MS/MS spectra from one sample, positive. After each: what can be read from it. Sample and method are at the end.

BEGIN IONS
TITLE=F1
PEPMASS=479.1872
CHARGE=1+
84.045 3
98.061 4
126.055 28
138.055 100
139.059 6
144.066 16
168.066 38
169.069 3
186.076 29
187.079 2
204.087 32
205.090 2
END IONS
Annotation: Likely (NAG)(NAM)-None, CC(=O)NC1C(OC2C(CO)OC(O)C(NC(C)=O)C2OC(C)C(=O)O)OC(CO)C(O)C1O or a close isomer (C19H32N2O13, [M+H-H2O]+). Likely class: Organooxygen compounds. Confidence 0.82. Retention 148 s.
Peak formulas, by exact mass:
  126.055 C6H8NO2+
  138.055 C7H8NO2+
  144.066 C6H10NO3+
  168.066 C8H10NO3+
  186.076 C8H12NO4+
  204.087 C8H14NO5+
Ranked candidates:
  (NAG)(NAM)-None, CC(=O)NC1C(OC2C(CO)OC(O)C(NC(C)=O)C2OC(C)C(=O)O)OC(CO)C(O)C1O as [M+H-H2O]+: 48%
  (NAG)(anNAM)-None, CC(=O)NC1C(OC2C3COC(O3)C(NC(C)=O)C2OC(C)C(=O)O)OC(CO)C(O)C1O as [M+H]+: 7%
  beta-MurNAc-(1->4)-GlcpNAc, CC(=O)NC1C(O)OC(CO)C(OC2OC(CO)C(O)C(OC(C)C(=O)O)C2NC(C)=O)C1O as [M+H-H2O]+: 7%
  CC(=O)NC1C(OC(=O)C(C)OC2C(O)C(CO)OC(O)C2NC(C)=O)OC(CO)C(O)C1O as [M+H-H2O]+: 3%
  none of these: 35%

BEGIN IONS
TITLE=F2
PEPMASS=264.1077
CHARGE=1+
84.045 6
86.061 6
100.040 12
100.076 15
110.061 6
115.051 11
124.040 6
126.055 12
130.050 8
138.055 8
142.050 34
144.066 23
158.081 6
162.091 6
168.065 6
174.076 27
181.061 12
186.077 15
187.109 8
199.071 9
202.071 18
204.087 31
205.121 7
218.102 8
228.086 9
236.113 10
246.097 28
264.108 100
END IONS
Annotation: [M+H]+ of C10H17NO7; best candidate, uncertain: CC(O)C(NC(CCCC(=O)O)C(=O)O)C(=O)O. Confidence 0.52. Retention 147 s.
Peak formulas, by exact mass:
  84.045 C4H6NO+ (loss of C6H12O6)
  86.061 C4H8NO+ (loss of C6H10O6)
  100.040 C4H6NO2+ (loss of C6H12O5)
  100.076 C5H10NO+ (loss of C5H8O6)
  110.061 C6H8NO+ (loss of C4H10O6)
  124.040 C6H6NO2+ (loss of C4H12O5)
  126.055 C6H8NO2+ (loss of C4H10O5)
  130.050 C5H8NO3+ (loss of C5H10O4)
  138.055 C7H8NO2+ (loss of C3H10O5)
  142.050 C6H8NO3+ (loss of C4H10O4)
  144.066 C6H10NO3+ (loss of C4H8O4)
  158.081 C7H12NO3+ (loss of C3H6O4)
  168.065 C8H10NO3+ (loss of C2H8O4)
  174.076 C7H12NO4+ (loss of C3H6O3)
  186.077 C8H12NO4+ (loss of C2H6O3)
  202.071 C8H12NO5+ (loss of C2H6O2)
  204.087 C8H14NO5+ (loss of C2H4O2)
  228.086 C10H14NO5+ (loss of 2 H2O)
  236.113 C9H18NO6+ (loss of CO)
  264.108 precursor
Ranked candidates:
  CC(O)C(NC(CCCC(=O)O)C(=O)O)C(=O)O as [M+H]+: 52%
  2-(2,3,4,5-tetrahydroxypentylamino)pentanedioic acid, O=C(O)CCC(NCC(O)C(O)C(O)CO)C(=O)O as [M+H-H2O]+: 5%
  none of these: 43%

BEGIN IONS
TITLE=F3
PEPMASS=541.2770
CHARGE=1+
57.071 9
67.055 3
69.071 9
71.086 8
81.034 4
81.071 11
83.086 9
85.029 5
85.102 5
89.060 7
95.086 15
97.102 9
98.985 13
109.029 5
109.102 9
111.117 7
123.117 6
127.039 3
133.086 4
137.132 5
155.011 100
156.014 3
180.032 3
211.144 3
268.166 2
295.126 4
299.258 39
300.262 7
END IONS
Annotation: A weak lead: LPI 15:0, C24H47O12P, [M+H-H2O]+. Confidence 0.66. Retention 148 s.
Peak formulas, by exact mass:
  57.071 C4H9+
  69.071 C5H9+
  71.086 C5H11+
  81.071 C6H9+
  83.086 C6H11+
  85.029 C4H5O2+
  85.102 C6H13+
  89.060 C4H9O2+
  95.086 C7H11+
  97.102 C7H13+
  98.985 H4O4P+
  109.029 C6H5O2+
  109.102 C8H13+
  111.117 C8H15+
  123.117 C9H15+
  137.132 C10H17+
  155.011 C3H8O5P+
  299.258 C18H35O3+

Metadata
Species: Streptomyces nojiriensis
MS platform: Q Exactive HF
This injection: genome: CP071139; strain: JCM 3382; genotype: wild type; material: culture extract
Title: LC-MS/MS analaysis of Streptomyces nojiriensis JCM 3382 for secondary metabolite screening
